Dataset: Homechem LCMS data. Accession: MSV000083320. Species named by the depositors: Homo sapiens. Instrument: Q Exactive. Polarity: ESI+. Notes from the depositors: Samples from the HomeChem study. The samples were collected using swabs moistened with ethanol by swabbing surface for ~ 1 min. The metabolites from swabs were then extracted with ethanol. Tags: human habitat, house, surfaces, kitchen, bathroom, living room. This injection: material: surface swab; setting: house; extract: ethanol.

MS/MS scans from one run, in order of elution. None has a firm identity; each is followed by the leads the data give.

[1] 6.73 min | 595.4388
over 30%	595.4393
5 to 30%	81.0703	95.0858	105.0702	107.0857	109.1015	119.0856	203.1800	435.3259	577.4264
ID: Best ion formula, uncertain: C38H59O5+. A better scan would help confirm this. Confidence 0.72.
Assigned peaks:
- 81.0703: C6H9+
- 95.0858: C7H11+
- 105.0702: C8H9+
- 107.0857: C8H11+
- 109.1015: C8H13+
- 119.0856: C9H11+
- 203.1800: C15H23+
- 435.3259: C30H43O2+
- 577.4264: C38H57O4+ loss of H2O
- 595.4393: C38H59O5+ (precursor)

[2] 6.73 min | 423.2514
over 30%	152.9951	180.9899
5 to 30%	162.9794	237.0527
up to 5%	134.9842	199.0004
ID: [M+H]+ of C20H39O7P; best candidate, uncertain: dibutyl 2-dibutoxyphosphorylbutanedioate, CCCCOC(=O)CC(C(=O)OCCCC)P(=O)(OCCCC)OCCCC. Likely class: Organic phosphonic acids and derivatives. Confidence 0.64.
Ranked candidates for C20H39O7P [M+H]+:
- dibutyl 2-dibutoxyphosphorylbutanedioate, CCCCOC(=O)CC(C(=O)OCCCC)P(=O)(OCCCC)OCCCC, p=0.64
- other, p=0.36
Assigned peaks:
- 134.9842: C3H4O4P+
- 152.9951: C3H6O5P+
- 162.9794: C4H4O5P+
- 180.9899: C4H6O6P+
- 199.0004: C4H8O7P+
- 237.0527: C8H14O6P+

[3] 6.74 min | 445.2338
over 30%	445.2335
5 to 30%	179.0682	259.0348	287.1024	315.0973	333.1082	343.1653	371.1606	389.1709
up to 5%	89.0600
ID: [M+Na]+ of C20H39O7P; best candidate, uncertain: dibutyl 2-dibutoxyphosphorylbutanedioate, CCCCOC(=O)CC(C(=O)OCCCC)P(=O)(OCCCC)OCCCC. Confidence 0.54.
Ranked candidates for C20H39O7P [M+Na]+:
- dibutyl 2-dibutoxyphosphorylbutanedioate, CCCCOC(=O)CC(C(=O)OCCCC)P(=O)(OCCCC)OCCCC, p=0.54
- CC(C)COC(=O)CC(C(=O)OCC(C)C)P(=O)(OCC(C)C)OCC(C)C (in silico), p=0.06
- other, p=0.40
Assigned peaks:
- 89.0600: C4H9O2+
- 179.0682: C8H12NaO3+
- 259.0348: C8H13NaO6P+
- 287.1024: C11H21NaO5P+
- 315.0973: C12H21NaO6P+
- 333.1082: C12H23NaO7P+
- 343.1653: C15H29NaO5P+
- 371.1606: C16H29NaO6P+ loss of C4H10O
- 389.1709: C16H31NaO7P+ loss of C4H8
- 445.2335: C20H39NaO7P+ (precursor)

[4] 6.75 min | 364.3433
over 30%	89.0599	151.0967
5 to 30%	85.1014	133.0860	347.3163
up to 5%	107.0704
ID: Tentatively 2-[2-(2-tetradecoxyethoxy)ethoxy]ethanol, CCCCCCCCCCCCCCOCCOCCOCCO or a related isomer (C20H42O4, [M+NH4]+). Confidence 0.61.
Ranked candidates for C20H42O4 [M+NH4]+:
- 2-[2-(2-tetradecoxyethoxy)ethoxy]ethanol, CCCCCCCCCCCCCCOCCOCCOCCO, p=0.61
- other, p=0.39
Assigned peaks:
- 85.1014: C6H13+
- 107.0704: C4H11O3+
- 151.0967: C6H15O4+
- 347.3163: C20H43O4+ loss of NH3

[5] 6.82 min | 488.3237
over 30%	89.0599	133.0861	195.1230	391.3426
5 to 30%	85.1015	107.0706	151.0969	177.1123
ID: [M+NH4]+ of C22H46O8S; probably CCCCCCCCCCCCCCOCCOCCOCCOCCOS(=O)(=O)O or a near isomer. Confidence 0.74.
Ranked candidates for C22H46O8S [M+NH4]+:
- CCCCCCCCCCCCCCOCCOCCOCCOCCOS(=O)(=O)O, p=0.74
- other, p=0.26
Assigned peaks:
- 85.1015: C6H13+
- 89.0599: C4H9O2+
- 107.0706: C4H11O3+
- 133.0861: C6H13O3+
- 151.0969: C6H15O4+
- 177.1123: C8H17O4+
- 195.1230: C8H19O5+
- 391.3426: C22H47O5+ loss of H3NO3S

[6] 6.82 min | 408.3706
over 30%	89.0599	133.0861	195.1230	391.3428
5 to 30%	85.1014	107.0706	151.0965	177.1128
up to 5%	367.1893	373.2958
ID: Tentatively 2-[2-[2-(2-tetradecoxyethoxy)ethoxy]ethoxy]ethanol, CCCCCCCCCCCCCCOCCOCCOCCOCCO or a related isomer (C22H46O5, [M+NH4]+). Likely class: Organooxygen compounds. Confidence 0.68.
Ranked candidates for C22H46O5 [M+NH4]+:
- 2-[2-[2-(2-tetradecoxyethoxy)ethoxy]ethoxy]ethanol, CCCCCCCCCCCCCCOCCOCCOCCOCCO, p=0.68
- other, p=0.32
Assigned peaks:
- 85.1014: C6H13+
- 107.0706: C4H11O3+
- 151.0965: C6H15O4+
- 195.1230: C8H19O5+
- 391.3428: C22H47O5+ loss of NH3

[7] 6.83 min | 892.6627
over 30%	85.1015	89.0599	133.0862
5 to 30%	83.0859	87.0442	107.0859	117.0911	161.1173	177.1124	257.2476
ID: Tentatively CCCCCCCCCCCCCCOCCOCCOCCOCCOCCOCCOCCOCCOCCOCCOCCOCCOCCOCCOCCO or a related isomer (C44H90O16, [M+NH4]+). Confidence 0.51.
Ranked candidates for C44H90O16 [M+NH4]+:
- CCCCCCCCCCCCCCOCCOCCOCCOCCOCCOCCOCCOCCOCCOCCOCCOCCOCCOCCOCCO, p=0.33
- other, p=0.67
Assigned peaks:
- 83.0859: C6H11+
- 85.1015: C6H13+
- 87.0442: C4H7O2+
- 89.0599: C4H9O2+
- 107.0859: C8H11+
- 117.0911: C6H13O2+
- 133.0862: C6H13O3+
- 161.1173: C8H17O3+
- 177.1124: C8H17O4+
- 257.2476: C16H33O2+

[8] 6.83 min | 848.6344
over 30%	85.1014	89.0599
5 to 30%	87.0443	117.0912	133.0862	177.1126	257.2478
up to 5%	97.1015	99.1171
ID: Likely formula C42H86O15 ([M+NH4]+, ion C42H90NO15+). Confidence 0.77.
Ranked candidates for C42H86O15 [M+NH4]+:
- CCCCCCCCCCCCCCOCCOCCOCCOCCOCCOCCOCCOCCOCCOCCOCCOCCOCCOCCO, p=0.47
- other, p=0.53
Assigned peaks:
- 85.1014: C6H13+
- 87.0443: C4H7O2+
- 89.0599: C4H9O2+
- 97.1015: C7H13+
- 99.1171: C7H15+
- 117.0912: C6H13O2+
- 133.0862: C6H13O3+
- 177.1126: C8H17O4+
- 257.2478: C16H33O2+

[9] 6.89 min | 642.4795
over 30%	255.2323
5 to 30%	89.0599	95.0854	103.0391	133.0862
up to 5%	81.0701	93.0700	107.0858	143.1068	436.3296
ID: Tentatively CCCCCCCCCCCCCC(=O)OCCOCCOCCOCCOCCOCCOCCOCCOCCO or a related isomer (C32H64O11, [M+NH4]+). Confidence 0.51.
Ranked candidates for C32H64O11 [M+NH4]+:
- CCCCCCCCCCCCCC(=O)OCCOCCOCCOCCOCCOCCOCCOCCOCCO, p=0.43
- other, p=0.57
Assigned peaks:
- 81.0701: C6H9+
- 89.0599: C4H9O2+
- 93.0700: C7H9+
- 95.0854: C7H11+
- 103.0391: C4H7O3+
- 107.0858: C8H11+
- 133.0862: C6H13O3+
- 143.1068: C8H15O2+
- 255.2323: C16H31O2+

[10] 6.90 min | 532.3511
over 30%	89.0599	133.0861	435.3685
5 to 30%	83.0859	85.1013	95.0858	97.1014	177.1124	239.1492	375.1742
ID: Tentatively CCCCCCCCCCCCCCOCCOCCOCCOCCOCCOS(=O)(=O)O or a related isomer (C24H50O9S, [M+NH4]+). Confidence 0.69.
Ranked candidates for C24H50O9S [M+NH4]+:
- CCCCCCCCCCCCCCOCCOCCOCCOCCOCCOS(=O)(=O)O, p=0.69
- other, p=0.31
Assigned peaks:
- 83.0859: C6H11+
- 85.1013: C6H13+
- 89.0599: C4H9O2+
- 95.0858: C7H11+
- 97.1014: C7H13+
- 133.0861: C6H13O3+
- 177.1124: C8H17O4+
- 239.1492: C10H23O6+
- 435.3685: C24H51O6+ loss of H3NO3S

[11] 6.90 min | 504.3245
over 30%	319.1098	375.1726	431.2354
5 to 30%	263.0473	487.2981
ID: [M+NH4]+ of C29H43O4P; best candidate, uncertain: CC(C)(C)c1cc2c(c(C(C)(C)C)c1)OP(=O)(O)Oc1c(cc(C(C)(C)C)cc1C(C)(C)C)C2. Confidence 0.63.
Ranked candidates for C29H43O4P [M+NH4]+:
- CC(C)(C)c1cc2c(c(C(C)(C)C)c1)OP(=O)(O)Oc1c(cc(C(C)(C)C)cc1C(C)(C)C)C2, p=0.63
- other, p=0.37
Assigned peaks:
- 263.0473: C13H12O4P+
- 319.1098: C17H20O4P+
- 375.1726: C21H28O4P+
- 431.2354: C25H36O4P+ loss of C4H11N
- 487.2981: C29H44O4P+ loss of NH3

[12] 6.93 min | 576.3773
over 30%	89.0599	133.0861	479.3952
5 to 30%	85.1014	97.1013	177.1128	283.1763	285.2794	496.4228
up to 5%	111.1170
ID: Tentatively CCCCCCCCCCCCCCOCCOCCOCCOCCOCCOCCOS(=O)(=O)O or a related isomer (C26H54O10S, [M+NH4]+). Likely class: Organic sulfuric acids and derivatives. Confidence 0.53.
Ranked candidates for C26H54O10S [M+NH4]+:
- CCCCCCCCCCCCCCOCCOCCOCCOCCOCCOCCOS(=O)(=O)O, p=0.53
- other, p=0.47
Assigned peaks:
- 85.1014: C6H13+
- 89.0599: C4H9O2+
- 97.1013: C7H13+
- 111.1170: C8H15+
- 133.0861: C6H13O3+
- 177.1128: C8H17O4+
- 283.1763: C12H27O7+
- 285.2794: C18H37O2+
- 479.3952: C26H55O7+ loss of H3NO3S

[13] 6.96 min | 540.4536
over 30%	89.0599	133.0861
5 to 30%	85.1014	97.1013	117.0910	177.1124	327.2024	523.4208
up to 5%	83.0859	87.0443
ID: Small ions: 133.0861 C6H13O3+, 117.0910 C6H13O2+, 97.1013 C7H13+, 89.0599 C4H9O2+, 85.1014 C6H13+. Often a marker: 133.0861 (polyethylene glycol unit), 89.0599 (polyethylene glycol unit); isomers are possible. No confident formula. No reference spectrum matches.

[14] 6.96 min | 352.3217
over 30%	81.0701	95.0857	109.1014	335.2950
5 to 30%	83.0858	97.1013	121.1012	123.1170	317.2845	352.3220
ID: A weak lead: FA 22:3, C22H38O2, [M+NH4]+. Confidence 0.55.
Assigned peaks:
- 81.0701: C6H9+
- 83.0858: C6H11+
- 95.0857: C7H11+
- 97.1013: C7H13+
- 109.1014: C8H13+
- 121.1012: C9H13+
- 123.1170: C9H15+
- 317.2845: C22H37O+ loss of H2O + NH3
- 335.2950: C22H39O2+ loss of NH3
- 352.3220: C22H42NO2+ (precursor)

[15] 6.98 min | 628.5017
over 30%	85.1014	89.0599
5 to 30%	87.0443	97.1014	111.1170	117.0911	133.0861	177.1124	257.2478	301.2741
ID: Tentatively CCCCCCCCCCCCCCOCCOCCOCCOCCOCCOCCOCCOCCOCCO or a related isomer (C32H66O10, [M+NH4]+). Likely class: Organooxygen compounds. Confidence 0.52.
Assigned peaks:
- 85.1014: C6H13+
- 87.0443: C4H7O2+
- 89.0599: C4H9O2+
- 97.1014: C7H13+
- 111.1170: C8H15+
- 117.0911: C6H13O2+
- 133.0861: C6H13O3+
- 177.1124: C8H17O4+
- 257.2478: C16H33O2+
- 301.2741: C18H37O3+

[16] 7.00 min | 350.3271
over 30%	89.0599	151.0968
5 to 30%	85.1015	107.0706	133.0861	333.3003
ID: Tentatively 2-[2-(2-tridecoxyethoxy)ethoxy]ethanol, CCCCCCCCCCCCCOCCOCCOCCO or a related isomer (C19H40O4, [M+NH4]+). Likely class: Organooxygen compounds. Confidence 0.56.
Ranked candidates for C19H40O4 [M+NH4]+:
- 2-[2-(2-tridecoxyethoxy)ethoxy]ethanol, CCCCCCCCCCCCCOCCOCCOCCO, p=0.56
- 2-[2-[2-(11-methyldodecoxy)ethoxy]ethoxy]ethanol, CC(C)CCCCCCCCCCOCCOCCOCCO, p=0.07
- other, p=0.37
Assigned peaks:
- 85.1015: C6H13+
- 107.0706: C4H11O3+
- 151.0968: C6H15O4+
- 333.3003: C19H41O4+ loss of NH3

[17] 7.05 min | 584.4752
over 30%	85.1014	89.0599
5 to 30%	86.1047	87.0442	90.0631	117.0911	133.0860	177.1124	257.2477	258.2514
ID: Tentatively CCCCCCCCOCCOCCOCCOCCOCCOCCOCCOCCOCCCCCC or a related isomer (C30H62O9, [M+NH4]+). Confidence 0.52.
Assigned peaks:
- 85.1014: C6H13+
- 87.0442: C4H7O2+
- 89.0599: C4H9O2+
- 117.0911: C6H13O2+
- 133.0860: C6H13O3+
- 177.1124: C8H17O4+
- 257.2477: C16H33O2+

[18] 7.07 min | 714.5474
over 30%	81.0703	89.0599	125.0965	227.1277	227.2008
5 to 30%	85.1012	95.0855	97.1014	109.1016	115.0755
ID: Small ions: 125.0965 C8H13O+, 115.0755 C6H11O2+, 109.1016 C8H13+, 97.1014 C7H13+, 95.0855 C7H11+, 89.0599 C4H9O2+, 85.1012 C6H13+, 81.0703 C6H9+. Often a marker: 89.0599 (polyethylene glycol unit); isomers are possible. No confident formula. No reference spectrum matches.

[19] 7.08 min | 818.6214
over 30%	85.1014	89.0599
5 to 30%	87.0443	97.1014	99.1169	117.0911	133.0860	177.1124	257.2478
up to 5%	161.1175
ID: Likely formula C41H84O14 ([M+NH4]+, ion C41H88NO14+). Confidence 0.82.
Ranked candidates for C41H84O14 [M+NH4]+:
- CCCCCCCCCCCCCCCOCCOCCOCCOCCOCCOCCOCCOCCOCCOCCOCCOCCOCCO, p=0.50
- other, p=0.50
Assigned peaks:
- 85.1014: C6H13+
- 87.0443: C4H7O2+
- 89.0599: C4H9O2+
- 97.1014: C7H13+
- 99.1169: C7H15+
- 117.0911: C6H13O2+
- 133.0860: C6H13O3+
- 161.1175: C8H17O3+
- 177.1124: C8H17O4+
- 257.2478: C16H33O2+

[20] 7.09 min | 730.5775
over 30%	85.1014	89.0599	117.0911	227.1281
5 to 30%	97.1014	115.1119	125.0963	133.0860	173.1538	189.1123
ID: Small ions: 173.1538 C10H21O2+, 133.0860 C6H13O3+, 125.0963 C8H13O+, 117.0911 C6H13O2+, 115.1119 C7H15O+, 97.1014 C7H13+, 89.0599 C4H9O2+, 85.1014 C6H13+. Often a marker: 133.0860 (polyethylene glycol unit), 89.0599 (polyethylene glycol unit); isomers are possible. No confident formula. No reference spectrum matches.

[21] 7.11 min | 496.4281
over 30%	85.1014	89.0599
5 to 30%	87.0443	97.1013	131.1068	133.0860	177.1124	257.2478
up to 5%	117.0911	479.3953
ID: Small ions: 133.0860 C6H13O3+, 131.1068 C7H15O2+, 97.1013 C7H13+, 89.0599 C4H9O2+, 87.0443 C4H7O2+, 85.1014 C6H13+. Often a marker: 89.0599 (polyethylene glycol unit); isomers are possible. No confident formula. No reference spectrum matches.

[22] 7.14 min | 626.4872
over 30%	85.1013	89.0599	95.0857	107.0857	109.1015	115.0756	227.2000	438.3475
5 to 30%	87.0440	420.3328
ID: Best ion formula, uncertain: C32H68NO10+. A better scan would help confirm this. Confidence 0.88.
Assigned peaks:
- 85.1013: C6H13+
- 87.0440: C4H7O2+
- 89.0599: C4H9O2+
- 95.0857: C7H11+
- 107.0857: C8H11+
- 109.1015: C8H13+
- 115.0756: C6H11O2+
- 227.2000: C14H27O2+
- 420.3328: C22H46NO6+

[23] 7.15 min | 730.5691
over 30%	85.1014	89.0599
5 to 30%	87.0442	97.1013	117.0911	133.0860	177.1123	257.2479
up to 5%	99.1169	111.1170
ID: Tentatively CCCCCCCCCCCCCCCOCCOCCOCCOCCOCCOCCOCCOCCOCCOCCOCCO or a related isomer (C37H76O12, [M+NH4]+). Likely class: Organooxygen compounds. Confidence 0.52.
Ranked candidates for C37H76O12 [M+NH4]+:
- CCCCCCCCCCCCCCCOCCOCCOCCOCCOCCOCCOCCOCCOCCOCCOCCO, p=0.41
- other, p=0.59
Assigned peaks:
- 85.1014: C6H13+
- 87.0442: C4H7O2+
- 89.0599: C4H9O2+
- 97.1013: C7H13+
- 99.1169: C7H15+
- 111.1170: C8H15+
- 117.0911: C6H13O2+
- 133.0860: C6H13O3+
- 177.1123: C8H17O4+
- 257.2479: C16H33O2+

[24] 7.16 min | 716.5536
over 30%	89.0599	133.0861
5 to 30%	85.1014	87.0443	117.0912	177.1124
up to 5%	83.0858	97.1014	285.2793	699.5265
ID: Tentatively CCCCCCCCCCCCCCOCCOCCOCCOCCOCCOCCOCCOCCOCCOCCOCCO or a related isomer (C36H74O12, [M+NH4]+). Confidence 0.69.
Ranked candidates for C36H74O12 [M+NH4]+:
- CCCCCCCCCCCCCCOCCOCCOCCOCCOCCOCCOCCOCCOCCOCCOCCO, p=0.69
- other, p=0.31
Assigned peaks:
- 83.0858: C6H11+
- 85.1014: C6H13+
- 87.0443: C4H7O2+
- 89.0599: C4H9O2+
- 97.1014: C7H13+
- 117.0912: C6H13O2+
- 133.0861: C6H13O3+
- 177.1124: C8H17O4+
- 285.2793: C18H37O2+
- 699.5265: C36H75O12+ loss of NH3

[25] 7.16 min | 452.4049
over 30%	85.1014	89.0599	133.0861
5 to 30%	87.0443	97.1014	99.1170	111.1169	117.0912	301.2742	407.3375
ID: Small ions: 133.0861 C6H13O3+, 117.0912 C6H13O2+, 111.1169 C8H15+, 99.1170 C7H15+, 97.1014 C7H13+, 89.0599 C4H9O2+, 87.0443 C4H7O2+, 85.1014 C6H13+. Often a marker: 133.0861 (polyethylene glycol unit), 89.0599 (polyethylene glycol unit); isomers are possible. No confident formula. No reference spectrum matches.

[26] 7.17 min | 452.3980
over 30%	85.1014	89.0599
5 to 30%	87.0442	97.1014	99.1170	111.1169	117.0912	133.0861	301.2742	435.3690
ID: Tentatively CCCCCCCCCCCCCCOCCOCCOCCOCCOCCO or a related isomer (C24H50O6, [M+NH4]+). Likely class: Organooxygen compounds. Confidence 0.52.
Assigned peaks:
- 85.1014: C6H13+
- 87.0442: C4H7O2+
- 97.1014: C7H13+
- 99.1170: C7H15+
- 111.1169: C8H15+
- 117.0912: C6H13O2+
- 435.3690: C24H51O6+ loss of NH3

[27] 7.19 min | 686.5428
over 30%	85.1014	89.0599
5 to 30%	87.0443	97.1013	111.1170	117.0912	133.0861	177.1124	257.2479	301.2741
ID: Tentatively CCCCCCCCCCCCCCCOCCOCCOCCOCCOCCOCCOCCOCCOCCOCCO or a related isomer (C35H72O11, [M+NH4]+). Confidence 0.52.
Assigned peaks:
- 85.1014: C6H13+
- 87.0443: C4H7O2+
- 89.0599: C4H9O2+
- 97.1013: C7H13+
- 111.1170: C8H15+
- 117.0912: C6H13O2+
- 133.0861: C6H13O3+
- 177.1124: C8H17O4+
- 257.2479: C16H33O2+
- 301.2741: C18H37O3+

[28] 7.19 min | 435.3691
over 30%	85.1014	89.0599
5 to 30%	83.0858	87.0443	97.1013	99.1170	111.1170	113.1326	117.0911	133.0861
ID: Tentatively CCCCCCCCCCCCCCOCCOCCOCCOCCOCCO or a related isomer (C24H50O6, [M+H]+). Likely class: Organooxygen compounds. Confidence 0.51.
Assigned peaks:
- 83.0858: C6H11+
- 85.1014: C6H13+
- 87.0443: C4H7O2+
- 97.1013: C7H13+
- 99.1170: C7H15+
- 111.1170: C8H15+
- 113.1326: C8H17+
- 117.0911: C6H13O2+

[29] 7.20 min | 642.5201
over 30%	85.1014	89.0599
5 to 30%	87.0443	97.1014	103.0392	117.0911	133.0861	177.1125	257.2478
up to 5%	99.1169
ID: Likely formula C33H68O10 ([M+NH4]+, ion C33H72NO10+). Confidence 0.99.
Ranked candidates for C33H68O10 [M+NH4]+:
- CCCCCCCCCCCCOCCOCCOCCOCCOCCOCCOCCOCCOCCOC(C)C, p=0.17
- other, p=0.83
Assigned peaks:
- 85.1014: C6H13+
- 87.0443: C4H7O2+
- 89.0599: C4H9O2+
- 97.1014: C7H13+
- 99.1169: C7H15+
- 103.0392: C4H7O3+
- 117.0911: C6H13O2+
- 133.0861: C6H13O3+
- 177.1125: C8H17O4+
- 257.2478: C16H33O2+

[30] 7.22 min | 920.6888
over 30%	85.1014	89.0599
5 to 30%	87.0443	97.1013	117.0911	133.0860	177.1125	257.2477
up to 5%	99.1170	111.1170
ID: Tentatively CCCCCCCCCCCCCCCCOCCOCCOCCOCCOCCOCCOCCOCCOCCOCCOCCOCCOCCOCCOCCO or a related isomer (C46H94O16, [M+NH4]+). Confidence 0.51.
Ranked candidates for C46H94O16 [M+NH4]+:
- CCCCCCCCCCCCCCCCOCCOCCOCCOCCOCCOCCOCCOCCOCCOCCOCCOCCOCCOCCOCCO, p=0.37
- other, p=0.63
Assigned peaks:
- 85.1014: C6H13+
- 87.0443: C4H7O2+
- 89.0599: C4H9O2+
- 97.1013: C7H13+
- 99.1170: C7H15+
- 111.1170: C8H15+
- 117.0911: C6H13O2+
- 133.0860: C6H13O3+
- 177.1125: C8H17O4+
- 257.2477: C16H33O2+

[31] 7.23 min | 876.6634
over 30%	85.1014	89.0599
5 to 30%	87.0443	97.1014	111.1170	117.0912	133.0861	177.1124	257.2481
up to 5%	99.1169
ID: Tentatively CCCCCCCCCCCCCCCCOCCOCCOCCOCCOCCOCCOCCOCCOCCOCCOCCOCCOCCOCCO or a related isomer (C44H90O15, [M+NH4]+). Confidence 0.52.
Ranked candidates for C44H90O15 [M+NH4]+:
- CCCCCCCCCCCCCCCCOCCOCCOCCOCCOCCOCCOCCOCCOCCOCCOCCOCCOCCOCCO, p=0.43
- other, p=0.57
Assigned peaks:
- 85.1014: C6H13+
- 87.0443: C4H7O2+
- 89.0599: C4H9O2+
- 97.1014: C7H13+
- 99.1169: C7H15+
- 111.1170: C8H15+
- 117.0912: C6H13O2+
- 133.0861: C6H13O3+
- 177.1124: C8H17O4+
- 257.2481: C16H33O2+

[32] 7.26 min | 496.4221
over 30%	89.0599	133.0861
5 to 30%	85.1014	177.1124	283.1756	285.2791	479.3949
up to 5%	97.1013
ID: Tentatively 3,6,9,12,15,18-Hexaoxadotriacontan-1-ol, CCCCCCCCCCCCCCOCCOCCOCCOCCOCCOCCO or a related isomer (C26H54O7, [M+NH4]+). Confidence 0.59.
Ranked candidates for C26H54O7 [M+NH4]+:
- 3,6,9,12,15,18-Hexaoxadotriacontan-1-ol, CCCCCCCCCCCCCCOCCOCCOCCOCCOCCOCCO, p=0.59
- other, p=0.41
Assigned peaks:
- 85.1014: C6H13+
- 97.1013: C7H13+
- 283.1756: C12H27O7+
- 479.3949: C26H55O7+ loss of NH3

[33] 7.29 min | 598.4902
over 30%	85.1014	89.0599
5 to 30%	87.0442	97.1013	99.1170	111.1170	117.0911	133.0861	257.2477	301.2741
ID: Likely formula C31H64O9 ([M+NH4]+, ion C31H68NO9+). Confidence 1.00.
Ranked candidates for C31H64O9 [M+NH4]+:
- CCCCCCCCCCCCOCCOCCOCCOCCOCCOCCOCCOCCOC(C)C, p=0.09
- CCCCCCCCCCCCOCC(C)OCC(C)OCC(C)OCCOCCOCCOCCOCCO, p=0.04
- other, p=0.87
Assigned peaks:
- 85.1014: C6H13+
- 87.0442: C4H7O2+
- 97.1013: C7H13+
- 99.1170: C7H15+
- 111.1170: C8H15+
- 117.0911: C6H13O2+
- 257.2477: C16H33O2+
- 301.2741: C18H37O3+

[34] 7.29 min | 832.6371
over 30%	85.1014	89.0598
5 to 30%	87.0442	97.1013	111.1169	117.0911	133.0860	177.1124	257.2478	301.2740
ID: Tentatively CCCCCCCCCCCCCCCCOCCOCCOCCOCCOCCOCCOCCOCCOCCOCCOCCOCCOCCO or a related isomer (C42H86O14, [M+NH4]+). Confidence 0.52.
Assigned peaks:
- 85.1014: C6H13+
- 87.0442: C4H7O2+
- 89.0598: C4H9O2+
- 97.1013: C7H13+
- 111.1169: C8H15+
- 117.0911: C6H13O2+
- 133.0860: C6H13O3+
- 177.1124: C8H17O4+
- 257.2478: C16H33O2+
- 301.2740: C18H37O3+
